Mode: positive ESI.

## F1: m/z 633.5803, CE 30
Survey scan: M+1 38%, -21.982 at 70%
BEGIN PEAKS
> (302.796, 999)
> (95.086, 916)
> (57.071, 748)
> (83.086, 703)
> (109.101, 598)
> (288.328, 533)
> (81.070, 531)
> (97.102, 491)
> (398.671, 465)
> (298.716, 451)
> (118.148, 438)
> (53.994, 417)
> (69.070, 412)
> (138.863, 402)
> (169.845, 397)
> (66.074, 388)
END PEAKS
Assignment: Tentative composition C41H77O4+. Some main peaks are unassigned, so the spectrum may be mixed. Eluted at 946 s.

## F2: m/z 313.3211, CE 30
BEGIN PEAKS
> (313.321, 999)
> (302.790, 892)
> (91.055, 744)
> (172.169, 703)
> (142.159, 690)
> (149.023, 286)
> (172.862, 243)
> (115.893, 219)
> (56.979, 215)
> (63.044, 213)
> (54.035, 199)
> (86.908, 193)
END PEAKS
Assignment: C19H41N2O+; most likely C19H40N2O as [M+H]+. No structure assigned. This scan alone may not settle the call. Confidence 0.83. Eluted at 946 s.

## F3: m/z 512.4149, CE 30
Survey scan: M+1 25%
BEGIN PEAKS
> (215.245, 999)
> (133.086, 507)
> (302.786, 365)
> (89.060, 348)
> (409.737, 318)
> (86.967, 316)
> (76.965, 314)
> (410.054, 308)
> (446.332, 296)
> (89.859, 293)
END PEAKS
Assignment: Tentative composition C26H58NO8+. Some main peaks are unassigned, so the spectrum may be mixed. Eluted at 947 s.

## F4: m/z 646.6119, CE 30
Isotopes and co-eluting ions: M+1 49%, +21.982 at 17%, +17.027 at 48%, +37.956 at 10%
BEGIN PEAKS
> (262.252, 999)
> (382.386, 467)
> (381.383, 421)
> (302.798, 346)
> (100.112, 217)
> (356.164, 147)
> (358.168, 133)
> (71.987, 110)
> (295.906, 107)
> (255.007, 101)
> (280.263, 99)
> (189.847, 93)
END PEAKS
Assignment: Tentative composition C42H80NO3+. Some main peaks are unassigned, so the spectrum may be mixed. Eluted at 947 s.

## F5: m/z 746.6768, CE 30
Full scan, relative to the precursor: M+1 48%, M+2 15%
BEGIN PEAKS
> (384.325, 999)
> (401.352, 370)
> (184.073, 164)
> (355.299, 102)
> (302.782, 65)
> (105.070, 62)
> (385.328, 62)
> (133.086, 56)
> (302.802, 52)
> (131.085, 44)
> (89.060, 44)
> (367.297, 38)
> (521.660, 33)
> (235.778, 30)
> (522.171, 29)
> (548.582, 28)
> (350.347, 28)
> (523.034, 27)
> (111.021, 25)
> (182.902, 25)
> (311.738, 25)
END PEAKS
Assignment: Tentative formulas, best first: C44H93NO5P+ 0.25. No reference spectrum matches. Eluted at 948 s.

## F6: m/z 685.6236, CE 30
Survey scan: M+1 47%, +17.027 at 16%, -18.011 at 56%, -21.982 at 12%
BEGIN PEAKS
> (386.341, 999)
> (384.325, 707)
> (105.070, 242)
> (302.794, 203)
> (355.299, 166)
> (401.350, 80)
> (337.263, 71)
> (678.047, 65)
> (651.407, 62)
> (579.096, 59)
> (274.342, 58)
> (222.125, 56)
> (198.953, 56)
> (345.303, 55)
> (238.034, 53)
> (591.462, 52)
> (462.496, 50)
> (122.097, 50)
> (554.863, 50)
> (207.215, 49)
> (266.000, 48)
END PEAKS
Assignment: Tentative formulas, best first: C42H86O4P+ 0.09. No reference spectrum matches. Eluted at 948 s.

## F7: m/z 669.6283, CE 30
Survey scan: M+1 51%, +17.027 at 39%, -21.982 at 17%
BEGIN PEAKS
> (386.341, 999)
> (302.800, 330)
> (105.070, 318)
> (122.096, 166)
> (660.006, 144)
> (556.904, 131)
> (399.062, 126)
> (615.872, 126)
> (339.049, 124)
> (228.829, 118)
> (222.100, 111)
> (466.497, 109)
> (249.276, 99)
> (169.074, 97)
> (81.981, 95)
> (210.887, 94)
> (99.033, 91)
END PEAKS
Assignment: Tentative composition C44H81N2O2+. This ion alone may not settle the call. Eluted at 948 s.

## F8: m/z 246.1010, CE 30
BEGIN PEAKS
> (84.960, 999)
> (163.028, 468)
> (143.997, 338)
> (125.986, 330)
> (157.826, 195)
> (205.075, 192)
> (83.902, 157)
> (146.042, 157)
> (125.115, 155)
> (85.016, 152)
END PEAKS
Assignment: Likely calcium adduct ion: CaC9H20NO4+. Confidence 0.51. The spectrum may be mixed. Eluted at 949 s.

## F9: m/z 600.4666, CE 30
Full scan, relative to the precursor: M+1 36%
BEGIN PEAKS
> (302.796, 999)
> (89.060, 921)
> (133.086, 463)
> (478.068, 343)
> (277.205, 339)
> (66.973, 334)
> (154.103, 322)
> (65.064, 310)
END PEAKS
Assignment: Main product ions: 133.086 C6H13O3+, 89.060 C4H9O2+. Tentative composition C30H66NO10+. Some main peaks are unassigned, so the spectrum may be mixed. Eluted at 949 s.

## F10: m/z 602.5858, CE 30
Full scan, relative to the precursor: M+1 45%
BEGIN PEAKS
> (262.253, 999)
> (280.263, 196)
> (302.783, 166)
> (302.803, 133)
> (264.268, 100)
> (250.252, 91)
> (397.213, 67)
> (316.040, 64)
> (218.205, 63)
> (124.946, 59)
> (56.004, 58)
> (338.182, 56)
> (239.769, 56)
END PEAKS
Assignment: A weak lead: Cer 40:2;O2, C40H77NO3, [M+H-H2O]+. Confidence 0.63. Eluted at 949 s.

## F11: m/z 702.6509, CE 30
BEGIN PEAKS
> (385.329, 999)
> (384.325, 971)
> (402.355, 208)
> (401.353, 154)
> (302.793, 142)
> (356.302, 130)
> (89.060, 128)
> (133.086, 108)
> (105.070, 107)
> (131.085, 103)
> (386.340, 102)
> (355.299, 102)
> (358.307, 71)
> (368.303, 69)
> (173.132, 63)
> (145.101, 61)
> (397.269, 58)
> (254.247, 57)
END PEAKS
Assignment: Formula: undetermined. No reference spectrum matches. The spectrum may be mixed. Eluted at 951 s.

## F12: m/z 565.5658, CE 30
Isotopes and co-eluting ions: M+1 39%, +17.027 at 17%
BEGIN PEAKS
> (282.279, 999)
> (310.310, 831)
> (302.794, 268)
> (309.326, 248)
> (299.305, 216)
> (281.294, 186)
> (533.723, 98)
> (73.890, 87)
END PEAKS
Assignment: [M+H]+ of C36H72N2O2; probably N-[2-(hexadecanoylamino)ethyl]octadecanamide, CCCCCCCCCCCCCCCCCC(=O)NCCNC(=O)CCCCCCCCCCCCCCC or a near isomer. Eluted at 951 s.

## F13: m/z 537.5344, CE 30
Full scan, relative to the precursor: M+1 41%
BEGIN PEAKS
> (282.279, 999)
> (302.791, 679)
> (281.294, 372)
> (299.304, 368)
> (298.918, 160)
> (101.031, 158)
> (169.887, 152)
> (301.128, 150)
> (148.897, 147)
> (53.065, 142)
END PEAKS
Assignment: C34H69N2O2+; most likely C34H68N2O2 as [M+H]+. No structure assigned. Eluted at 951 s.

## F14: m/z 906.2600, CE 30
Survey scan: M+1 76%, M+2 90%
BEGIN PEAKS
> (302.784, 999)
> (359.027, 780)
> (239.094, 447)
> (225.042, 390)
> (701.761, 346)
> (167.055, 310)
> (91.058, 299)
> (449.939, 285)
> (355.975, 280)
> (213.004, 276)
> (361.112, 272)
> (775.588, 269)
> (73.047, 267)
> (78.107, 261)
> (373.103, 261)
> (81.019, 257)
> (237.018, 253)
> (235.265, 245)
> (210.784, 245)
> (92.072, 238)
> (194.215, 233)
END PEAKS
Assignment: Likely siloxane background ion. This scan alone may not settle the call. Confidence 0.93. Eluted at 952 s.

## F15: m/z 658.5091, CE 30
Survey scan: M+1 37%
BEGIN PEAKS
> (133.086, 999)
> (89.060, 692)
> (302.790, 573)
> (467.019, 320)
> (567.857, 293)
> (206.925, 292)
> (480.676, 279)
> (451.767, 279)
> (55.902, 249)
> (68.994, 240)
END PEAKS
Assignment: Tentative composition C33H72NO11+. Some main peaks are unassigned, so the spectrum may be mixed. Eluted at 953 s.

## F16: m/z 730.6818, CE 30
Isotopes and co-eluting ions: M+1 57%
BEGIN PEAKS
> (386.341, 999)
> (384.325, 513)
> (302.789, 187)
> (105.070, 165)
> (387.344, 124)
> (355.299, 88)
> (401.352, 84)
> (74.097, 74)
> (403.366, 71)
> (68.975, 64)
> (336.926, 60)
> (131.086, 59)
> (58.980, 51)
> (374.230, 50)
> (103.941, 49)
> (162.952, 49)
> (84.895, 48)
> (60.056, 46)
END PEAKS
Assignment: Tentative formulas, best first: C44H93NO4P+ 0.21. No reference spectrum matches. Eluted at 954 s.

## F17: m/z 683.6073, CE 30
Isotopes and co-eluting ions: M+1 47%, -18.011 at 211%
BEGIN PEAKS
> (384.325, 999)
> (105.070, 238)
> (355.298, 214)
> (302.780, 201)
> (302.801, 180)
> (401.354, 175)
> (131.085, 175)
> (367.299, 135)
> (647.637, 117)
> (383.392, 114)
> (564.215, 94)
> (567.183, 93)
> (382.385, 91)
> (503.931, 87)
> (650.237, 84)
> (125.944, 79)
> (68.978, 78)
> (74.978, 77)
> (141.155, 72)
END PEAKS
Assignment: Formula: undetermined. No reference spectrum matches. Eluted at 955 s.

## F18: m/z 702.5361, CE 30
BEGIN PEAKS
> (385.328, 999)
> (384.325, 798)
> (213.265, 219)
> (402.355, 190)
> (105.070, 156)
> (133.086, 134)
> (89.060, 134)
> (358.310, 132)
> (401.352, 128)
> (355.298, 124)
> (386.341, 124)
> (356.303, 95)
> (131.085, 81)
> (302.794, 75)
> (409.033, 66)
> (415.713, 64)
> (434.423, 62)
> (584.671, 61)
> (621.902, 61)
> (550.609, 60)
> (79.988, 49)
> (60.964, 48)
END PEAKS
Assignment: Formula: undetermined. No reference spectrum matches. The spectrum may be mixed. Eluted at 955 s.

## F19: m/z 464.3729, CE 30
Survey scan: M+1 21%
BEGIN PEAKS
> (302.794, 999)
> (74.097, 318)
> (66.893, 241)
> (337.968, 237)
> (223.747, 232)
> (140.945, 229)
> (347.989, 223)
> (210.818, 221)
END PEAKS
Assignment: Tentative composition C28H50NO4+. Some main peaks are unassigned, so the spectrum may be mixed. Eluted at 955 s.

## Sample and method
Instrument: Thermo Q Exactive HF-X Orbitrap
This injection: method: data-dependent MS2, positive mode; run type: pooled QC; chromatography: Reversed phase; Thermo Accucore C30 (150 x 2.1mm,2.6um); material: Hep3B Cells
Data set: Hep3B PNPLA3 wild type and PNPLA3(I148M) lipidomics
